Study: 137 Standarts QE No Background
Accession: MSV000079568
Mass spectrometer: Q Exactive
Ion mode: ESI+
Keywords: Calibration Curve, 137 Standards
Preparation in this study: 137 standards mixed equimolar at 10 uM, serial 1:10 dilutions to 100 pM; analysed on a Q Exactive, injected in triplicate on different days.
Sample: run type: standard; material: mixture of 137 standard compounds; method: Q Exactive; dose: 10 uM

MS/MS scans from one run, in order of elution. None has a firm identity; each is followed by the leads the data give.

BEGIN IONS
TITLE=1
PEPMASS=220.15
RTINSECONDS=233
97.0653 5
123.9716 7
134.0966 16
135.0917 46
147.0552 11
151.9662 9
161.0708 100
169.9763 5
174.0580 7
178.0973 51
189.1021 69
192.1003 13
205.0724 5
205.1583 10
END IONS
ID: No formula scored well. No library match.

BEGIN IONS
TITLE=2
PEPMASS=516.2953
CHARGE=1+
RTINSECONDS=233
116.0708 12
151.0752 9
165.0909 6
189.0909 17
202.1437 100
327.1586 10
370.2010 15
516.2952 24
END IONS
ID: By mass alone: 116.0708 C5H10NO2+. No formula scored well. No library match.

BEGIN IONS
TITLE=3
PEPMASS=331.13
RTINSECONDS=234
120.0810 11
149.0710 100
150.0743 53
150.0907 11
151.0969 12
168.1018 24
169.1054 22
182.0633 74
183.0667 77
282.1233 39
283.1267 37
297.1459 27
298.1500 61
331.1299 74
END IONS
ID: By mass alone: 120.0810 C8H10N+. No formula scored well. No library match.

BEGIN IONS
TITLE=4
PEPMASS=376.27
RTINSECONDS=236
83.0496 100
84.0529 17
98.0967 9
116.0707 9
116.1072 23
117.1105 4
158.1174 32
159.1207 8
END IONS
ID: By mass alone: 116.1072 C6H14NO+, 116.0707 C5H10NO2+, 98.0967 C6H12N+, 83.0496 C5H7O+. No formula scored well. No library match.

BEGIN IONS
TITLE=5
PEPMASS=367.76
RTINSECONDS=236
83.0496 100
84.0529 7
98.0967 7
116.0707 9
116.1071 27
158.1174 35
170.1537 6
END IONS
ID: By mass alone: 116.1071 C6H14NO+, 116.0707 C5H10NO2+, 98.0967 C6H12N+, 83.0496 C5H7O+. No formula scored well. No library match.

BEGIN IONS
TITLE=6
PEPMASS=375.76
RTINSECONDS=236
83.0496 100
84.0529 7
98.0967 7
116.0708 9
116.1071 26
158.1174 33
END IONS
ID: By mass alone: 116.1071 C6H14NO+, 116.0708 C5H10NO2+, 98.0967 C6H12N+, 83.0496 C5H7O+. No formula scored well. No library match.

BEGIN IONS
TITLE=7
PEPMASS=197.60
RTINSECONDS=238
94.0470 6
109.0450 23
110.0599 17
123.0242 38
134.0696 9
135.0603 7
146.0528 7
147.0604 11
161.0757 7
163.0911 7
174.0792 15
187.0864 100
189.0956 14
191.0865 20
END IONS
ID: No formula scored well. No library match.

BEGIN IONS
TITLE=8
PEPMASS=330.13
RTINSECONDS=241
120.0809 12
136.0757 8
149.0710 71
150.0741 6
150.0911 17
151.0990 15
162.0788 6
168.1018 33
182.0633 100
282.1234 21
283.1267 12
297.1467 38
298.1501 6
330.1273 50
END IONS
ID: By mass alone: 136.0757 C8H10NO+, 120.0809 C8H10N+. No formula scored well. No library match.
